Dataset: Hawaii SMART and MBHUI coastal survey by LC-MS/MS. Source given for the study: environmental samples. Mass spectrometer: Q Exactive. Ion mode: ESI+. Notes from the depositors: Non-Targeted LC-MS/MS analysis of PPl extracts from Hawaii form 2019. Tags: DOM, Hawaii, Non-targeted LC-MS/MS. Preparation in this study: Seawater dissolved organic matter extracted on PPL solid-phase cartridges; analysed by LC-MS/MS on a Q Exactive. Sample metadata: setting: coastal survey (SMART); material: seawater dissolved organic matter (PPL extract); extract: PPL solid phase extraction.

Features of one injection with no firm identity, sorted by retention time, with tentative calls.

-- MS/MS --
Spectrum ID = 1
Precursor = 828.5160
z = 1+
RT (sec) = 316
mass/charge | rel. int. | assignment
87.045 | 235 | C4H7O2+
89.060 | 999 | C4H9O2+ from *CCOCCO
107.071 | 22 | 
117.092 | 26 | 
131.070 | 47 | C6H11O3+
133.086 | 526 | C6H13O3+ from *CCOCCOCCO
175.097 | 40 | 
177.112 | 125 | C8H17O4+ from *CCOCCOCCOCCO
ID: Likely OCCOCCOCCOCCOCCOCCOCCOCCOCCOCCOCCOCCOCCOCCOCCOCCOCCOCCO (C36H74O19, [M+NH4]+). Likely class: Organooxygen compounds.
Structure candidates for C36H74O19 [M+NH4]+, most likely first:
  OCCOCCOCCOCCOCCOCCOCCOCCOCCOCCOCCOCCOCCOCCOCCOCCOCCOCCO, p=0.70
  something else, p=0.30

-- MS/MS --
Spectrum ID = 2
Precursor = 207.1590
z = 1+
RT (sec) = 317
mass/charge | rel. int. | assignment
83.086 | 62 | C6H11+ loss of C4H12O4
89.060 | 999 | C4H9O2+ loss of C6H14O2
91.055 | 41 | C7H7+ loss of C3H16O4
101.097 | 88 | C6H13O+ loss of C4H10O3
105.070 | 72 | C8H9+ loss of C2H14O4
107.086 | 52 | C8H11+ loss of C2H12O4
119.086 | 68 | C9H11+ loss of CH12O4
123.081 | 47 | C8H11O+ loss of C2H12O3
133.086 | 133 | C6H13O3+ loss of C4H10O
133.101 | 61 | 
147.044 | 86 | 
147.080 | 74 | 
147.117 | 59 | 
149.096 | 61 | 
151.097 | 76 | C6H15O4+ loss of C4H8
161.096 | 138 | 
161.133 | 52 | 
165.091 | 42 | 
175.039 | 159 | 
189.055 | 44 | 
189.091 | 79 | 
189.127 | 109 | 
ID: [M+H]+ of C10H22O4; a weak lead is Triethylene glycol monobutyl ether, CCCCOCCOCCOCCO or something close to it.

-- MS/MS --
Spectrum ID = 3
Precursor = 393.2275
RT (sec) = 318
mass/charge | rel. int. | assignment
87.045 | 316 | C4H7O2+
89.060 | 353 | 
95.050 | 76 | C6H7O+
95.086 | 81 | C7H11+
99.044 | 200 | C5H7O2+
103.039 | 999 | C4H7O3+
103.076 | 154 | C5H11O2+
105.070 | 72 | C8H9+
107.086 | 73 | C8H11+
109.065 | 93 | C7H9O+
133.086 | 244 | 
147.066 | 87 | C6H11O4+
177.112 | 74 | 
215.107 | 101 | C14H15O2+ loss of C8H18O4
227.143 | 73 | C16H19O+ loss of C6H14O5
283.134 | 75 | 
329.139 | 119 | 
357.133 | 89 | 
357.171 | 83 | 
375.139 | 173 | 
375.188 | 122 | 
393.231 | 71 | C22H33O6+ precursor
ID: Tentatively Loliolide, CC1(C)CC(O)CC2(C)OC(=O)C=C12 (C11H16O3, [2M+H]+). This ion alone may not settle the call.

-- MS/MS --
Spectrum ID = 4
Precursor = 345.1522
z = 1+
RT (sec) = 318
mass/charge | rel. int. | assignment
83.050 | 21 | C5H7O+
93.070 | 19 | C7H9+
107.086 | 20 | C8H11+
109.065 | 18 | C7H9O+
119.086 | 19 | C9H11+
135.080 | 18 | C9H11O+
145.101 | 18 | C11H13+
177.092 | 19 | C11H13O2+ loss of C3H13NaO6
185.116 | 26 | C8H18NaO3+ loss of C6H8O5
215.125 | 29 | C9H20NaO4+ loss of C5H6O4
239.107 | 24 | 
273.131 | 439 | C11H22NaO6+ loss of C3H4O2
273.166 | 39 | 
282.142 | 17 | 
285.113 | 19 | 
287.147 | 76 | C12H24NaO6+ loss of C2H2O2
299.099 | 27 | 
310.136 | 24 | 
327.092 | 30 | 
327.128 | 21 | 
327.170 | 27 | 
345.151 | 999 | C14H26NaO8+ precursor
ID: Tentative composition C14H26NaO8+.

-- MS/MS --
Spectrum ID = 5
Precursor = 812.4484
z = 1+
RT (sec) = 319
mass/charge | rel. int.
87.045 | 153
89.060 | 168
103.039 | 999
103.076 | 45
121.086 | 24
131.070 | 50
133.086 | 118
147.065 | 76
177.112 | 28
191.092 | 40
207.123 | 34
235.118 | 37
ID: Small ions: 147.065 C6H11O4+, 133.086 C6H13O3+, 103.039 C4H7O3+, 89.060 C4H9O2+, 87.045 C4H7O2+. Often a marker: 89.060 (polyethylene glycol unit); isomers are possible.

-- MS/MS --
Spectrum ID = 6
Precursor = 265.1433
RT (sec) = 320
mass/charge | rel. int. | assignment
119.086 | 178 | C9H11+ loss of C6H10O4
131.086 | 171 | C10H11+ loss of C5H10O4
145.101 | 252 | C11H13+ loss of C4H8O4
149.023 | 499 | C8H5O3+ loss of C7H16O
159.080 | 176 | C11H11O+ loss of C4H10O3
159.117 | 295 | C12H15+ loss of C3H6O4
161.096 | 170 | C11H13O+ loss of C4H8O3
163.112 | 171 | C11H15O+ loss of C4H6O3
173.097 | 197 | C12H13O+ loss of C3H8O3
177.092 | 191 | C11H13O2+ loss of C4H8O2
187.111 | 228 | C13H15O+ loss of C2H6O3
201.091 | 215 | C13H13O2+ loss of C2H8O2
201.127 | 370 | C14H17O+ loss of CH2O2 + H2O
205.087 | 197 | C12H13O3+ loss of C3H8O
205.122 | 253 | C13H17O2+ loss of C2H4O2
219.102 | 266 | C13H15O3+ loss of C2H6O
219.137 | 360 | 
229.122 | 267 | C15H17O2+ loss of 2 H2O
247.061 | 170 | 
247.096 | 235 | 
247.133 | 579 | C15H19O3+ loss of H2O
265.143 | 999 | C15H21O4+ precursor
ID: C15H21O4+; most likely C15H20O4 as [M+H]+. No structure assigned.

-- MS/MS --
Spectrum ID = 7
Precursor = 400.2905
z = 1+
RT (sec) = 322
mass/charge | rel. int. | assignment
75.045 | 269 | C3H7O2+
87.045 | 168 | C4H7O2+
89.060 | 838 | C4H9O2+
99.045 | 610 | C5H7O2+
103.076 | 311 | C5H11O2+
115.076 | 199 | C6H11O2+
117.091 | 343 | C6H13O2+
133.086 | 999 | C6H13O3+
147.101 | 204 | C7H15O3+
181.122 | 179 | C11H17O2+
191.128 | 216 | C9H19O4+
273.149 | 189 | 
301.144 | 268 | 
319.154 | 398 | 
337.127 | 183 | 
337.165 | 277 | 
347.149 | 485 | 
347.187 | 170 | 
365.122 | 228 | 
365.160 | 527 | 
383.174 | 211 | 
383.264 | 262 | C18H39O8+ loss of NH3
ID: C18H42NO8+; most likely C18H38O8 as [M+NH4]+. No structure assigned.

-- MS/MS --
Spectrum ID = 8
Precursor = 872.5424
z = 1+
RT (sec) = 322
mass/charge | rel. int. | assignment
87.045 | 243 | C4H7O2+
89.060 | 999 | C4H9O2+ from *CCOCCO
91.954 | 21 | 
131.071 | 63 | C6H11O3+
133.086 | 591 | C6H13O3+ from *CCOCCOCCO
175.097 | 27 | 
177.112 | 118 | C8H17O4+ from *CCOCCOCCOCCO
210.027 | 21 | 
257.913 | 27 | 
347.378 | 21 | 
476.913 | 20 | 
ID: Likely OCCOCCOCCOCCOCCOCCOCCOCCOCCOCCOCCOCCOCCOCCOCCOCCOCCOCCOCCO (C38H78O20, [M+NH4]+).
Structure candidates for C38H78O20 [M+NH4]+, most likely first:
  OCCOCCOCCOCCOCCOCCOCCOCCOCCOCCOCCOCCOCCOCCOCCOCCOCCOCCOCCO, p=0.73
  something else, p=0.27

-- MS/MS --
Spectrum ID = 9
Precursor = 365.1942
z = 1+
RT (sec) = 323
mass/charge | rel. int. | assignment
83.050 | 22 | C5H7O+
109.065 | 25 | C7H9O+
113.060 | 34 | C6H9O2+
157.101 | 23 | C12H13+
161.096 | 21 | C11H13O+
173.096 | 24 | C12H13O+ loss of C6H17NaO5
203.107 | 21 | 
213.127 | 24 | C15H17O+ loss of C3H13NaO5
233.079 | 26 | C11H14NaO4+ loss of C7H16O2
241.122 | 24 | C16H17O2+ loss of C2H13NaO4
255.139 | 22 | C17H19O2+ loss of CH11NaO4
259.133 | 25 | C16H19O3+ loss of C2H11NaO3
273.149 | 21 | C17H21O3+ loss of CH9NaO3
283.134 | 25 | 
287.128 | 23 | 
301.144 | 41 | 
307.152 | 120 | C15H24NaO5+ loss of C3H6O
329.138 | 32 | 
329.175 | 28 | 
347.147 | 47 | 
347.184 | 125 | C18H28NaO5+ loss of H2O
365.194 | 999 | C18H30NaO6+ precursor
ID: C18H30NaO6+; most likely C18H30O6 as [M+Na]+. No structure assigned. This scan alone may not settle the call.
Structure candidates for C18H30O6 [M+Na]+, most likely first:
  COC(=O)C=C(C)CC1OCC(CC=CC(C)C(C)O)C(O)C1O, p=0.18
  2,3-Dinor-TXB2 (LMFA03030003), CCCCCC(O)C=CC1OC(O)CC(O)C1CC=CCC(=O)O, p=0.08
  something else, p=0.74

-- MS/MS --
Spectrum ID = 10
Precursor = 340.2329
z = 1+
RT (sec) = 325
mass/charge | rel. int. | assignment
85.029 | 136 | C4H5O2+
87.045 | 230 | C4H7O2+
89.060 | 186 | C4H9O2+
99.044 | 89 | C5H7O2+
103.076 | 82 | C5H11O2+
107.071 | 140 | C4H11O3+
115.076 | 97 | C6H11O2+
117.055 | 92 | C5H9O3+
117.091 | 213 | C6H13O2+
131.070 | 999 | C6H11O3+
141.091 | 124 | C8H13O2+ loss of C7H21NO5
163.133 | 398 | C8H19O3+ loss of C7H15NO4
175.133 | 66 | C9H19O3+ loss of C6H15NO4
259.134 | 92 | 
277.143 | 90 | 
287.128 | 85 | 
304.228 | 66 | 
305.102 | 68 | 
305.138 | 168 | 
322.237 | 88 | 
323.149 | 174 | 
323.208 | 98 | 
ID: Tentative composition C15H34NO7+.

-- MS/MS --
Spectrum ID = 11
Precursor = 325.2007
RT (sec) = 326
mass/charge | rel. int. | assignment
107.086 | 620 | C8H11+
109.065 | 310 | C7H9O+
119.086 | 309 | C9H11+
121.101 | 374 | C9H13+
133.101 | 293 | C10H13+ loss of C8H16O5
135.081 | 329 | C9H11O+ loss of C9H18O4
145.101 | 364 | C11H13+ loss of C7H16O5
149.096 | 619 | C10H13O+ loss of C8H16O4
159.117 | 406 | C12H15+ loss of C6H14O5
161.096 | 314 | C11H13O+ loss of C7H16O4
177.066 | 999 | 
179.107 | 408 | C11H15O2+ loss of C7H14O3
187.112 | 408 | 
205.123 | 626 | C13H17O2+ loss of C5H12O3
217.159 | 384 | C15H21O+ loss of C3H8O4
233.117 | 425 | 
245.154 | 325 | C16H21O2+ loss of C2H8O3
261.149 | 297 | C16H21O3+ loss of C2H8O2
271.169 | 275 | 
289.144 | 359 | 
289.180 | 354 | C18H25O3+ loss of 2 H2O
307.154 | 409 | 
ID: C18H29O5+; most likely C18H28O5 as [M+H]+. No structure assigned.

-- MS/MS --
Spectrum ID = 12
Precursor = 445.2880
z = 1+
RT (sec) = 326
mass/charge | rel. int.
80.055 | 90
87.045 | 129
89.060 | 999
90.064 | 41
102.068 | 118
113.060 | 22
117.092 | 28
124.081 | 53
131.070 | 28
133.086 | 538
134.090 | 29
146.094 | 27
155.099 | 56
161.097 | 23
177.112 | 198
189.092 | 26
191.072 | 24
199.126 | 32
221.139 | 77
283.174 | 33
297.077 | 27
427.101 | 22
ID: Small ions: 133.086 C6H13O3+, 89.060 C4H9O2+, 87.045 C4H7O2+. Often a marker: 133.086 (polyethylene glycol unit), 89.060 (polyethylene glycol unit); isomers are possible.

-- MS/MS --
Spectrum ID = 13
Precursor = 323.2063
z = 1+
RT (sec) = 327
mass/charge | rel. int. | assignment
83.050 | 40 | 
93.070 | 40 | 
103.076 | 133 | C5H11O2+
109.065 | 44 | C7H9O+
117.091 | 153 | C6H13O2+
121.101 | 40 | 
123.081 | 49 | C8H11O+
131.070 | 999 | C6H11O3+ loss of C9H20O4
153.091 | 40 | 
171.117 | 44 | C13H15+ loss of C2H16O7
199.112 | 41 | 
203.106 | 42 | 
217.122 | 52 | 
223.131 | 55 | 
231.138 | 40 | 
241.122 | 40 | 
241.161 | 42 | 
259.133 | 72 | 
277.143 | 43 | 
287.128 | 58 | 
287.164 | 45 | 
305.138 | 90 | 
ID: Tentative composition C15H31O7+.

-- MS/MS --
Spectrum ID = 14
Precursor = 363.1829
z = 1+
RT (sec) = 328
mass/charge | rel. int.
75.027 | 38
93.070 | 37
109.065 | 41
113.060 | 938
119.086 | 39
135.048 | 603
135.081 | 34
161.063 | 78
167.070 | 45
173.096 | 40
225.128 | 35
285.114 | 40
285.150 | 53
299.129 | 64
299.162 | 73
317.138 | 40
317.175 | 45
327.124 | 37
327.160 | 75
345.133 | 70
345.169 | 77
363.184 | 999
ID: Small ions: 113.060 C6H9O2+. Formula candidates: C17H31O6S+ (59% of fragment height).

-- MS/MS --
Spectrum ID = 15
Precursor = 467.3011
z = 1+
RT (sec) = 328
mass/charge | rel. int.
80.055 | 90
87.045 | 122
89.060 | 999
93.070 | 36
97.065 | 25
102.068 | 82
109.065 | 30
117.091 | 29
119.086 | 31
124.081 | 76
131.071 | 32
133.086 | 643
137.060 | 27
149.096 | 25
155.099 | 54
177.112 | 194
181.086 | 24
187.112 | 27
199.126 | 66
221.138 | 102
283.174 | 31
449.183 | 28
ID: Small ions: 133.086 C6H13O3+, 89.060 C4H9O2+, 87.045 C4H7O2+. Often a marker: 133.086 (polyethylene glycol unit), 89.060 (polyethylene glycol unit); isomers are possible. Formula candidates: C26H43O7+ (76% of fragment height).

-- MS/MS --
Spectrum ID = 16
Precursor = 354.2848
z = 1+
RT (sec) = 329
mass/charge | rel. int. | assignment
99.081 | 50 | C6H11O+
103.076 | 132 | C5H11O2+
112.112 | 49 | 
115.076 | 81 | C6H11O2+
117.091 | 894 | C6H13O2+
131.070 | 999 | C6H11O3+
175.133 | 294 | C9H19O3+ loss of C8H21NO3
193.143 | 58 | C9H21O4+ loss of C8H19NO2
231.102 | 44 | 
233.174 | 65 | 
251.186 | 46 | C12H27O5+ loss of C5H13NO
255.138 | 61 | 
273.113 | 48 | 
273.149 | 96 | 
291.122 | 62 | 
291.159 | 65 | 
301.144 | 111 | 
309.227 | 438 | C15H33O6+ loss of C2H7N
319.118 | 104 | 
319.154 | 167 | 
337.128 | 83 | 
337.165 | 138 | 
ID: Tentative composition C17H40NO6+.

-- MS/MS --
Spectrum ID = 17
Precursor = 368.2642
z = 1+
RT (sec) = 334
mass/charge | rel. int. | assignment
103.076 | 103 | C5H11O2+
117.091 | 88 | C6H13O2+
131.070 | 999 | C6H11O3+
157.102 | 33 | 
189.113 | 36 | 
227.107 | 26 | 
241.123 | 35 | 
245.118 | 30 | 
259.133 | 39 | 
269.118 | 45 | 
273.149 | 28 | 
287.128 | 81 | 
287.164 | 34 | 
297.148 | 36 | 
305.139 | 88 | 
315.123 | 59 | 
315.160 | 74 | 
323.207 | 119 | C15H31O7+ loss of C2H7N
333.133 | 122 | 
333.170 | 77 | 
351.143 | 89 | 
351.181 | 70 | 
ID: Tentative composition C17H38NO7+.

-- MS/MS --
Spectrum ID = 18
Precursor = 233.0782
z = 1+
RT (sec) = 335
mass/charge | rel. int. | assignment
83.050 | 31 | C5H7O+ loss of C6H7NaO3
97.066 | 22 | C6H9O+ loss of C5H5NaO3
105.070 | 21 | C8H9+ loss of C3H5NaO4
111.044 | 116 | C6H7O2+ loss of C5H7NaO2
115.076 | 104 | C6H11O2+ loss of C5H3NaO2
123.081 | 20 | C8H11O+ loss of C3H3NaO3
129.055 | 72 | C6H9O3+ loss of C5H5NaO
131.086 | 21 | C10H11+ loss of CH3NaO4
143.070 | 106 | C7H11O3+ loss of C4H3NaO
145.101 | 32 | 
151.076 | 36 | C9H11O2+ loss of C2H3NaO2
159.117 | 28 | 
161.081 | 108 | C7H13O4+ loss of C4HNa
173.096 | 34 | 
173.132 | 24 | 
187.075 | 39 | 
187.112 | 40 | 
187.148 | 24 | 
215.070 | 40 | 
215.108 | 46 | 
215.142 | 25 | 
233.079 | 999 | C11H14NaO4+ precursor
ID: Tentative composition C11H14NaO4+.

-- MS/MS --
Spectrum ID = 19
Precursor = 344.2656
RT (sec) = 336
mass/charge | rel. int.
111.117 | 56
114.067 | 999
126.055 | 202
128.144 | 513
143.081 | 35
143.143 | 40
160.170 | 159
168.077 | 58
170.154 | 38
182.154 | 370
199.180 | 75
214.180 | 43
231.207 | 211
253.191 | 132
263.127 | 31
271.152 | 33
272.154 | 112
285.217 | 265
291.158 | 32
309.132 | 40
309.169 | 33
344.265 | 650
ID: Formula candidates: C16H34N5O3+ (85% of fragment height). The first would be C16H33N5O3 as [M+H]+. Assuming C16H34N5O3+: fragment formulas: 285.217 C15H29N2O3+, 253.191 C14H25N2O2+, 231.207 C12H27N2O2+, 214.180 C12H24NO2+, 199.180 C11H23N2O+, 182.154 C11H20NO+, 168.077 C7H10N3O2+, 160.170 C9H22NO+, 128.144 C8H18N+, 126.055 C6H8NO2+, 114.067 C4H8N3O+, 111.117 C8H15+.

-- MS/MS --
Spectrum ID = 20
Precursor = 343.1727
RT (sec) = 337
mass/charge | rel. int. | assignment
83.086 | 41 | C6H11+
107.086 | 40 | C8H11+
139.075 | 33 | C8H11O2+
149.096 | 34 | C10H13O+ loss of C5H15NaO6
159.117 | 31 | C12H15+ loss of C3H13NaO7
165.091 | 34 | C10H13O2+ loss of C5H15NaO5
179.107 | 44 | C11H15O2+ loss of C4H13NaO5
187.112 | 38 | C13H15O+ loss of C2H13NaO6
203.143 | 34 | C14H19O+ loss of CH9NaO6
205.122 | 109 | C13H17O2+ loss of C2H11NaO5
217.159 | 36 | 
221.153 | 41 | C14H21O2+ loss of CH7NaO5
233.117 | 75 | C14H17O3+ loss of CH11NaO4
249.148 | 39 | C15H21O3+ loss of H7NaO4
251.128 | 73 | C14H19O4+ loss of CH9NaO3
261.185 | 45 | 
263.164 | 30 | 
267.159 | 35 | C15H23O4+ loss of H5NaO3
271.151 | 630 | C12H24NaO5+ loss of C3H4O2
289.180 | 51 | 
307.190 | 44 | 
343.173 | 999 | C15H28NaO7+ precursor
ID: C15H28NaO7+; most likely C15H28O7 as [M+Na]+. No structure assigned. This ion alone may not settle the call.

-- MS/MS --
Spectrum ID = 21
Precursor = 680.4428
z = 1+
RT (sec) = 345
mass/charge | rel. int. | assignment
81.071 | 83 | C6H9+
87.045 | 184 | C4H7O2+
89.060 | 999 | C4H9O2+
99.081 | 176 | C6H11O+
103.039 | 25 | 
113.096 | 41 | C7H13O+
131.070 | 36 | 
133.086 | 715 | C6H13O3+
143.107 | 119 | C8H15O2+
177.112 | 151 | C8H17O4+
187.134 | 50 | C10H19O3+
195.123 | 29 | 
221.138 | 24 | 
231.158 | 32 | 
239.149 | 28 | 
283.175 | 28 | 
388.285 | 57 | 
663.414 | 40 | 
ID: [M+NH4]+ of C30H62O15; a weak lead is OCCOCCOCCOCCOCCOCCOCCCCOCCOCCOCCOCCOCCOCCOCCO or something close to it.
Structure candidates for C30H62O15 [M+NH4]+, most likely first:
  CCOCCOCCOCCOCCOCCOCCOCCOCCOCCOCCOCCOCCOCCOCCO, p=0.30
  OCCOCCOCCOCCOCCOCCOCCCCOCCOCCOCCOCCOCCOCCOCCO, p=0.17
  something else, p=0.53

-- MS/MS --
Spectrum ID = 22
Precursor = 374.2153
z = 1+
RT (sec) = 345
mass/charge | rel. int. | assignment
97.065 | 13 | C6H9O+
105.034 | 19 | C7H5O+
107.086 | 16 | C8H11+
109.065 | 14 | C7H9O+
149.060 | 121 | C9H9O2+
195.102 | 12 | C11H15O3+ loss of C5H18NNaO4
211.096 | 17 | 
233.117 | 13 | C14H17O3+ loss of C2H16NNaO4
255.157 | 79 | C12H24NaO4+ loss of C4H9NO3
265.144 | 15 | C15H21O4+ loss of CH12NNaO3
271.152 | 15 | C12H24NaO5+ loss of C4H9NO2
275.128 | 14 | 
293.137 | 17 | 
303.159 | 21 | 
313.199 | 241 | C15H30NaO5+ loss of CH3NO2
321.170 | 35 | 
331.211 | 22 | 
339.142 | 24 | 
339.181 | 15 | 
356.150 | 13 | 
356.223 | 16 | 
374.216 | 999 | C16H33NNaO7+ precursor
ID: Tentative composition C16H33NNaO7+. This ion alone may not settle the call.
